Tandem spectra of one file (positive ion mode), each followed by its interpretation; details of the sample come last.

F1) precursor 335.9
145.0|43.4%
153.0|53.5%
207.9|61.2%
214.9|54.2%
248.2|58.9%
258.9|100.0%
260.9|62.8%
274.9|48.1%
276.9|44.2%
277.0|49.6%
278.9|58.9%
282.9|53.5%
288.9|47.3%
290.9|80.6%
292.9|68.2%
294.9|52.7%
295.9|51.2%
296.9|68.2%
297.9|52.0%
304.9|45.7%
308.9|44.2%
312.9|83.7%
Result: Likely inorganic or metal-containing ion. Estimated probability 0.65. It comes off at 14.0 min.

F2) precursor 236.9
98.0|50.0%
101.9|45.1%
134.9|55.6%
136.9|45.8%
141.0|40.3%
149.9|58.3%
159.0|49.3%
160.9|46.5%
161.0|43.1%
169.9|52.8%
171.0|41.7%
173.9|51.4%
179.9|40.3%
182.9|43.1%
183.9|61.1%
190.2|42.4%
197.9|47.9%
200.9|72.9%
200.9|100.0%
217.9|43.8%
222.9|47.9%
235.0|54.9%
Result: Likely inorganic or metal-containing ion. Estimated probability 0.65. It comes off at 14.0 min.

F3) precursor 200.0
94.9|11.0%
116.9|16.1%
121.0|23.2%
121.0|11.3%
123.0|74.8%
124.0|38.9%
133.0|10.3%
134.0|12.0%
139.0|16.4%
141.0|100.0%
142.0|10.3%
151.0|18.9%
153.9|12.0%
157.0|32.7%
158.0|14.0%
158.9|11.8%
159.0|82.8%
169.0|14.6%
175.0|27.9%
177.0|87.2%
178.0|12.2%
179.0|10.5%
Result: Likely inorganic or metal-containing ion. Estimated probability 0.80. It comes off at 14.0 min.

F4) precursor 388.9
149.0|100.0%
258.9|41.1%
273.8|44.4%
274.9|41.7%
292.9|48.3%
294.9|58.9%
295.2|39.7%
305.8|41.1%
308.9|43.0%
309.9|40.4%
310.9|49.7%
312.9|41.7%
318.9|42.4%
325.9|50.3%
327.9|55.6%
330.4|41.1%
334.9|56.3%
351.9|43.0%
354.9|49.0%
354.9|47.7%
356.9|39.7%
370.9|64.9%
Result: Likely inorganic or metal-containing ion. Estimated probability 0.65. It comes off at 14.0 min.

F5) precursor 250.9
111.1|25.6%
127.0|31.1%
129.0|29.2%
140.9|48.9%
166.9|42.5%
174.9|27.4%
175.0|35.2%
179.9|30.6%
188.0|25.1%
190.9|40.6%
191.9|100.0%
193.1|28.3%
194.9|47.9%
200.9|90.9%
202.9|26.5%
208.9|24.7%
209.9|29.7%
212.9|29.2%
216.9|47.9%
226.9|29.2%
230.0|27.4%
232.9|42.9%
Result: Likely inorganic or metal-containing ion. Estimated probability 0.65. It comes off at 14.0 min.

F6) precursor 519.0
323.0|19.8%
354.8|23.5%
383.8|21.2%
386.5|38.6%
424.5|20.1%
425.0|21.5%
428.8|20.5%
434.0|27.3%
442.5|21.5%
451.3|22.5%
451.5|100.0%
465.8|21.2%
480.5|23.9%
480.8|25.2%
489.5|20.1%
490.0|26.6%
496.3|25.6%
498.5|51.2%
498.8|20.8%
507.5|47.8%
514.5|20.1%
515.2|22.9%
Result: Likely inorganic or metal-containing ion. Estimated probability 0.65. It comes off at 13.9 min.

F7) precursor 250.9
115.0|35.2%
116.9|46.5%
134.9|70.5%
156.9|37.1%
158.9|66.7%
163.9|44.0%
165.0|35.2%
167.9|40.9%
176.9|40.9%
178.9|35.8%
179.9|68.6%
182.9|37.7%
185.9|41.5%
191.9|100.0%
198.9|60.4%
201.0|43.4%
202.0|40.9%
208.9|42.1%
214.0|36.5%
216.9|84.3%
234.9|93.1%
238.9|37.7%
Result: Likely inorganic or metal-containing ion. Estimated probability 0.65. It comes off at 13.9 min.

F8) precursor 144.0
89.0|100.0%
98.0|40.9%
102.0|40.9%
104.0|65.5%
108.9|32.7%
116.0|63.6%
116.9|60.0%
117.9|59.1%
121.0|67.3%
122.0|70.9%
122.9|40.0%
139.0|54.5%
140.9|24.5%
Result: Likely inorganic or metal-containing ion. Estimated probability 0.65. It comes off at 13.9 min.

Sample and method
Organism: Homo sapiens
Mass spectrometer: maXis
This injection: clinical group: cystic fibrosis; extract: ethyl acetate then methanol; method: Bruker maXis qTOF, positive mode, LC-MS/MS; material: sputum
Title: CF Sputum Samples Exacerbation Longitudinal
